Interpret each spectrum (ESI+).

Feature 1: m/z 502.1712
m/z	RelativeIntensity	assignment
156.044	11
188.070	102	C11H10NO2+
189.073	13
265.086	31
297.114	16
310.106	47	C18H16NO4+
311.113	36
312.121	16
326.139	999	C19H20NO4+
327.142	231
328.144	35
ID: Tentative composition C25H28NO10+. tR 186 s.
Possible structures for C25H27NO10 [M+H]+ (probability): COc1ccc(Cc2nccc3cc(OC4OC(C(=O)O)C(O)C(O)C4O)c(OC)cc23)cc1OC 0.15 | none of these 0.85

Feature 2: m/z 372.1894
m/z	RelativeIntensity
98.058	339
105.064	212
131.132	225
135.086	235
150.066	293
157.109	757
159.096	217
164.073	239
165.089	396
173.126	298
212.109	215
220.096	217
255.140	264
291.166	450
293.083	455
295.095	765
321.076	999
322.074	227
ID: The ion is C18H27N3NaO4+. This ion alone may not settle the call. tR 187 s.

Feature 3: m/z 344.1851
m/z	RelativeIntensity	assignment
137.060	767	C8H9O2+
138.064	197
143.049	374	C10H7O+
149.058	196
151.075	163	C9H11O2+
165.079	142	C9H11NO2+•
175.074	611	C11H11O2+
176.070	502	C10H10NO2+
177.078	494	C10H11NO2+•
178.079	171
193.110	206	C11H15NO2+•
225.090	141	C15H13O2+
235.079	210
299.127	257	C18H19O4+ (C2H7N lost)
301.143	145	C18H21O4+ (C2H5N lost)
324.127	182
342.133	521
344.186	999	C20H26NO4+ (precursor)
ID: Tentative composition C20H26NO4+. tR 184 s.

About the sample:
Listed for the study as a whole: Homo sapiens, Rattus norvegicus
MS platform: maXis
Preparation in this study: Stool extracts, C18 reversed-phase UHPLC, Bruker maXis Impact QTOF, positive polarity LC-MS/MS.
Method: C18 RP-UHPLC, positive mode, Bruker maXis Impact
Material: stool
Data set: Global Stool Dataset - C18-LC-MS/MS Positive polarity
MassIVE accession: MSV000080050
